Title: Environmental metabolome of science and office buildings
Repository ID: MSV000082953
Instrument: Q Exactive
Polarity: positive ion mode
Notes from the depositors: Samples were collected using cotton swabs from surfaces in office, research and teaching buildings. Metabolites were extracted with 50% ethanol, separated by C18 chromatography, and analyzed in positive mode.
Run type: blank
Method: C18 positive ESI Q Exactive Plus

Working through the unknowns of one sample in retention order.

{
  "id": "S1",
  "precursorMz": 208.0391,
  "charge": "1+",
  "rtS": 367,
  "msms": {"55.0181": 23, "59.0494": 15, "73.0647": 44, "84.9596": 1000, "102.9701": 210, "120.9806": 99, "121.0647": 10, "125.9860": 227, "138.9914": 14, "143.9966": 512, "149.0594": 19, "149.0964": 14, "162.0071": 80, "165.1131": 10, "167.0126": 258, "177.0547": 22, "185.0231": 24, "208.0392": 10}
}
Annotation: Likely calcium adduct ion: CaC7H10N3O2+.

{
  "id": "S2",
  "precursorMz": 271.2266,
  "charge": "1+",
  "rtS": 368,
  "msms": {"69.0698": [777, "C5H9+"], "71.0768": 250, "81.0697": [968, "C6H9+"], "83.0854": [362, "C6H11+"], "95.0854": [924, "C7H11+"], "97.1012": [277, "C7H13+"], "99.0802": [209, "C6H11O+"], "107.0857": [211, "C8H11+"], "109.1013": [540, "C8H13+"], "119.0854": [196, "C9H11+"], "121.1013": [265, "C9H13+"], "123.1162": [195, "C9H15+"], "133.1014": [207, "C10H13+"], "135.0025": 1000, "148.0871": 246, "230.1378": 223, "254.2485": 225, "271.2289": [196, "C16H31O3+ (precursor)"]}
}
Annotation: Tentative composition C16H31O3+.
Chance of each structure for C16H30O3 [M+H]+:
Malyngolide, CCCCCCCCCC1(CO)CCC(C)C(=O)O1: 0.07
ethyl 8-hydroxy-3,7,10-trimethylundec-2-enoate, CCOC(=O)C=C(C)CCCC(C)C(O)CC(C)C: 0.04
6-hydroxy-2,6,10-trimethyltridec-10-enoic acid, CCC=C(C)CCCC(C)(O)CCCC(C)C(=O)O: 0.04
other: 0.85

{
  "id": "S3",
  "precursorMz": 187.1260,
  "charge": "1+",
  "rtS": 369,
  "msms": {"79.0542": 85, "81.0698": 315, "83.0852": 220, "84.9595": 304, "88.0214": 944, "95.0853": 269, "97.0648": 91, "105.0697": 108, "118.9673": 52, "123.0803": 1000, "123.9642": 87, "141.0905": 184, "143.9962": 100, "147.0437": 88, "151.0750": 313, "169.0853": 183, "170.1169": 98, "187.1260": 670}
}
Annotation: Tentative composition C9H19N2S+.

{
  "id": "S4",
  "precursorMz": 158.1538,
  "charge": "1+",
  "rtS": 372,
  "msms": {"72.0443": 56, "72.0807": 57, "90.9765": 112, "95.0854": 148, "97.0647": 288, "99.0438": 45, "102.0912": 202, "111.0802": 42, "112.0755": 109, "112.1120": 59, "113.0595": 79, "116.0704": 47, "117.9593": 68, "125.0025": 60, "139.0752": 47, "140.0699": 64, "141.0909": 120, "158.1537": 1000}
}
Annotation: Ion C9H20NO+, likely [M+H]+ of C9H19NO; structure open.

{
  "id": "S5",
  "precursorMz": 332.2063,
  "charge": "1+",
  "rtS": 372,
  "msms": {"58.0653": 25, "66.0946": 17, "82.1023": 20, "91.0542": [119, "C7H7+"], "105.0333": [46, "C7H5O+"], "113.0598": 27, "135.0026": 36, "149.0595": [1000, "C9H9O2+"], "222.8019": 23, "240.2684": 34, "291.1202": 22}
}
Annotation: Tentative composition C16H30NO6+. This spectrum alone may not be enough to confirm it.

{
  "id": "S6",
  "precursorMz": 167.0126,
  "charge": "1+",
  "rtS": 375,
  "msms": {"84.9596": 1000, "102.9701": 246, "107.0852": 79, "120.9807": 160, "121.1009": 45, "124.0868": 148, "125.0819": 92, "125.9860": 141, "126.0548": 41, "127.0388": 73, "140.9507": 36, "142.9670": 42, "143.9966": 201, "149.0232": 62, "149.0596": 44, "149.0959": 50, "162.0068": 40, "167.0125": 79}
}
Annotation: Likely inorganic or metal-containing ion.

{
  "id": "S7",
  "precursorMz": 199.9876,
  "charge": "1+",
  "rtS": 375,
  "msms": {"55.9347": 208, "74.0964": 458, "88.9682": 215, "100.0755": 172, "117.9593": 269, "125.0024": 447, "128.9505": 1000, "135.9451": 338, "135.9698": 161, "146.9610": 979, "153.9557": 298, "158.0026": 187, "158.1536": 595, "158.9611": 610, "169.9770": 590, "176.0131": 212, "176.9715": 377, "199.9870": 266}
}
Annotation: Likely iron adduct ion: FeC5H8N2O3+.

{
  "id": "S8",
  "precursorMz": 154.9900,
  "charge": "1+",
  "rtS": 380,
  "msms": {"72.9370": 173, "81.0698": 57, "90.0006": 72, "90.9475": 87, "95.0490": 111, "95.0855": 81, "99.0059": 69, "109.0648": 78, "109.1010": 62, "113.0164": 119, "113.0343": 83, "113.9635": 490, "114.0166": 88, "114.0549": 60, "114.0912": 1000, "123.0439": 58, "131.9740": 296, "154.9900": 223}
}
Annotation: No confident match or formula.

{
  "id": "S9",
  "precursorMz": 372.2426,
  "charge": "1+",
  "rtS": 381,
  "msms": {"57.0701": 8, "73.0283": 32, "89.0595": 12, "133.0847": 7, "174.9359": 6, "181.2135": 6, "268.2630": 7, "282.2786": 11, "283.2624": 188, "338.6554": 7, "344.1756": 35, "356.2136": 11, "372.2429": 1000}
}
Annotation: Tentative composition C25H30N3+.

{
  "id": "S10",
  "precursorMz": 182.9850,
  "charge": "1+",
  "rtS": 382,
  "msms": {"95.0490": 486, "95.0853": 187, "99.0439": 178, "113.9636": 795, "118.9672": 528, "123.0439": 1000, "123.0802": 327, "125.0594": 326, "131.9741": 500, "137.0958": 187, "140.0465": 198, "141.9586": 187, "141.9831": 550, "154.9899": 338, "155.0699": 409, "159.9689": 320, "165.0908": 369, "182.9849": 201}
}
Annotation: Likely inorganic or metal-containing ion. This scan alone may not settle the call.

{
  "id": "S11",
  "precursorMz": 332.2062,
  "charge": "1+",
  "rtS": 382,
  "msms": {"58.0652": 26, "83.9239": 19, "91.0540": [135, "C7H7+"], "105.0333": [44, "C7H5O+"], "110.1272": 21, "113.0595": 34, "135.0028": 76, "149.0594": [1000, "C9H9O2+"], "150.0631": 32, "240.2671": 91, "291.1192": 20, "291.1918": 85}
}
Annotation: Tentative composition C16H30NO6+. This spectrum alone may not be enough to confirm it.

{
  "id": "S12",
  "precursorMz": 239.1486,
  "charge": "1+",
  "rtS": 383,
  "msms": {"81.0699": [56, "C6H9+"], "83.0491": [42, "C5H7O+"], "85.0647": [42, "C5H9O+"], "89.0595": [1000, "C4H9O2+"], "95.0852": [147, "C7H11+"], "99.0441": [52, "C5H7O2+"], "105.0335": [154, "C7H5O+"], "107.0852": [56, "C8H11+"], "109.1010": [56, "C8H13+"], "121.1008": [42, "C9H13+"], "130.0859": 59, "133.0858": [397, "C6H13O3+"], "153.0905": [47, "C9H13O2+ (loss of CH10O4)"], "163.0755": 172, "179.1072": 48, "195.1224": [51, "C8H19O5+ (loss of C2H4O)"], "221.1537": 46, "239.1473": [85, "C10H23O6+ (precursor)"]}
}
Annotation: Tentatively pentaethylene glycol, OCCOCCOCCOCCOCCO or a related isomer (C10H22O6, [M+H]+).
Chance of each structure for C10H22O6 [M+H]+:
pentaethylene glycol, OCCOCCOCCOCCOCCO: 0.30
other: 0.70

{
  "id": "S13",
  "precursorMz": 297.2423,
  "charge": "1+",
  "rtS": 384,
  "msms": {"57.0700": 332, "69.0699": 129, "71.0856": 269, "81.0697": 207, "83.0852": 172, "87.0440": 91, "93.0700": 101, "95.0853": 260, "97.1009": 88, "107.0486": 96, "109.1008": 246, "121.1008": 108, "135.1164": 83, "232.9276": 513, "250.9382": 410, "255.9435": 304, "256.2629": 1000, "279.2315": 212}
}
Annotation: Ion formula C18H33O3+; adduct and structure open.

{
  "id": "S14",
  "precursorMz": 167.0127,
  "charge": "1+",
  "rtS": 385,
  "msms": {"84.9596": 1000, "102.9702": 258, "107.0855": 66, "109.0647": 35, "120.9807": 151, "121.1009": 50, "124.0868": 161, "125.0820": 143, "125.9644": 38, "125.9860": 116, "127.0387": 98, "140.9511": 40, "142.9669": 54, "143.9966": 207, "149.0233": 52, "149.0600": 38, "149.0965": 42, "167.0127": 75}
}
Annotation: Likely inorganic or metal-containing ion.

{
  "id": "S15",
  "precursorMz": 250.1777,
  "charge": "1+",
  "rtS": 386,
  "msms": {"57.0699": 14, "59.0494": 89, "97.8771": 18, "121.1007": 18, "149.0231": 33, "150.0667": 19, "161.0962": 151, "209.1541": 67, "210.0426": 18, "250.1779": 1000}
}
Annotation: Ion formula C13H25NNaO2+; adduct and structure open. Another ion of the same compound would help confirm this.

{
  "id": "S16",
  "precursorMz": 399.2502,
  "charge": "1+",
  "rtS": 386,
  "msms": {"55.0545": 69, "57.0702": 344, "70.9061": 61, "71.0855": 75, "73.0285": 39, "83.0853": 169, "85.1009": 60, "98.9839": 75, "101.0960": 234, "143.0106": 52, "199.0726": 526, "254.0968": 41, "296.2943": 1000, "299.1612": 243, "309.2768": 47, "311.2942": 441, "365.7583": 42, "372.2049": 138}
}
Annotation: Ion formula C18H40O7P+; adduct and structure open.

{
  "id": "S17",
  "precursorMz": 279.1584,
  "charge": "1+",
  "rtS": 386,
  "msms": {"57.0701": [117, "C4H9+"], "67.0542": 21, "71.0855": [44, "C5H11+"], "80.9477": 107, "81.0699": [47, "C6H9+"], "90.9767": 25, "91.0540": [42, "C7H7+"], "95.0856": 38, "105.0699": 28, "121.1010": 22, "149.0231": [1000, "C8H5O3+"], "150.0269": 39, "167.0336": 30, "167.0845": 21, "219.0566": 103, "223.0738": 22, "237.0918": 34, "279.1606": [38, "C16H23O4+ (precursor)"]}
}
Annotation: Tentatively Dibutyl phthalate, CCCCOC(=O)c1ccccc1C(=O)OCCCC or a related isomer (C16H22O4, [M+H]+). Likely class: Benzene and substituted derivatives.
Chance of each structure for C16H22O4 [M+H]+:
Dibutyl phthalate, CCCCOC(=O)c1ccccc1C(=O)OCCCC: 0.64
Diisobutyl phthalate, CC(C)COC(=O)c1ccccc1C(=O)OCC(C)C: 0.08
other: 0.28

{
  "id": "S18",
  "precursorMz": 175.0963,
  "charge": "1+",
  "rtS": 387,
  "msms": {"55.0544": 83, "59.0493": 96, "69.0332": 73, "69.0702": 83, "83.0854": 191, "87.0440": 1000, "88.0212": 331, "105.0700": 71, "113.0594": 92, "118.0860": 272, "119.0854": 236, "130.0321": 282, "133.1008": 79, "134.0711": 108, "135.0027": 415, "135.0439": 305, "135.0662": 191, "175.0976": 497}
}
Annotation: Ion C8H15O4+, likely [M+H]+ of C8H14O4; structure open.

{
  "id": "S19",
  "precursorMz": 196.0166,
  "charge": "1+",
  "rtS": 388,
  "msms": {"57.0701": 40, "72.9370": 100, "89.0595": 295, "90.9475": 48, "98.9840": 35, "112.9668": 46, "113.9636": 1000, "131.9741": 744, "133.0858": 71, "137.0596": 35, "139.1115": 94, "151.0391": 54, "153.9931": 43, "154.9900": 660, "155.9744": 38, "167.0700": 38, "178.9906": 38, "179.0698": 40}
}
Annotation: Likely iron adduct ion: FeC6H10N3O+.

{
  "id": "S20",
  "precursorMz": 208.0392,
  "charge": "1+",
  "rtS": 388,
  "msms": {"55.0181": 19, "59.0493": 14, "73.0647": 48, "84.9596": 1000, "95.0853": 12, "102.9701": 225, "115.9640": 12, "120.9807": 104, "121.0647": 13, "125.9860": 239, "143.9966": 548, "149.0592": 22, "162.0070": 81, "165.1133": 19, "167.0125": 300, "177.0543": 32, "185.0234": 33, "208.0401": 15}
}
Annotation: Likely calcium adduct ion: CaC7H10N3O2+.

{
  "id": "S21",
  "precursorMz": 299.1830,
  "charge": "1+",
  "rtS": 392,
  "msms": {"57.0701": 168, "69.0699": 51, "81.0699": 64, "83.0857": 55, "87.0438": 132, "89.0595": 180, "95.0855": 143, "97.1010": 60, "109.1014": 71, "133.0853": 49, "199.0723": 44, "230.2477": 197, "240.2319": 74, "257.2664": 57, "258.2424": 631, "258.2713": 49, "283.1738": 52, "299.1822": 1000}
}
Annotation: Small ions: 133.0853 C6H13O3+, 109.1014 C8H13+, 97.1010 C7H13+, 95.0855 C7H11+, 89.0595 C4H9O2+, 87.0438 C4H7O2+, 83.0857 C6H11+, 81.0699 C6H9+, 69.0699 C5H9+, 57.0701 C4H9+. Often a marker: 89.0595 (polyethylene glycol unit); isomers are possible.

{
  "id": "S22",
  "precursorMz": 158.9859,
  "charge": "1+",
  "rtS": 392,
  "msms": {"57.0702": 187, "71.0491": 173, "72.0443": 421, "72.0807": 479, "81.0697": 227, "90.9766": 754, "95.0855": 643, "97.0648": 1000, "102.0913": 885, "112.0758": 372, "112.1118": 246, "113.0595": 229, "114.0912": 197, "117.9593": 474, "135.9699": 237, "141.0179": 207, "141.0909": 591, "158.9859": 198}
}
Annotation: Likely inorganic or metal-containing ion. This scan alone may not settle the call.

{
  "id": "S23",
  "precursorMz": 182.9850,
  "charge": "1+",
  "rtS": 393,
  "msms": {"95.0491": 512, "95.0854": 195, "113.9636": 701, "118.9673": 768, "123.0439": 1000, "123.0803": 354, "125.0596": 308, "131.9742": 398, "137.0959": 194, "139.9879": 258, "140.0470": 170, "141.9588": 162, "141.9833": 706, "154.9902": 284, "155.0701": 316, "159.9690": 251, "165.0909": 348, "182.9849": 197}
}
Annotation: Likely inorganic or metal-containing ion. This scan alone may not settle the call.

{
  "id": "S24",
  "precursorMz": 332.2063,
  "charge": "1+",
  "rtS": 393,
  "msms": {"58.0653": 25, "91.0538": [85, "C7H7+"], "105.0334": [53, "C7H5O+"], "114.8898": 23, "135.0029": 42, "149.0594": [1000, "C9H9O2+"], "150.0626": 39}
}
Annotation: Tentative composition C16H30NO6+. This spectrum alone may not be enough to confirm it.

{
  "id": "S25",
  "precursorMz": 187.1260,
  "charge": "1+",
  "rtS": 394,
  "msms": {"67.0543": [46, "C5H7+"], "79.0541": [99, "C6H7+"], "81.0699": [302, "C6H9+"], "83.0854": [250, "C6H11+"], "88.0214": [999, "C3H6NS+ (loss of C6H13N)"], "95.0854": [305, "C7H11+ (loss of C2H8N2S)"], "100.0756": 102, "105.0696": 92, "118.9672": 46, "119.9747": 48, "123.0803": 1000, "123.1167": [52, "C9H15+ (loss of H4N2S)"], "124.0836": 47, "141.0908": 199, "147.0436": 42, "151.0751": 263, "169.0857": 111, "187.1261": [678, "C9H19N2S+ (precursor)"]}
}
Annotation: Tentative composition C9H19N2S+.
Chance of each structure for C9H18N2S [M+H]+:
3-cyclohexyl-1,1-dimethylthiourea, CN(C)C(=S)NC1CCCCC1: 0.37
other: 0.63
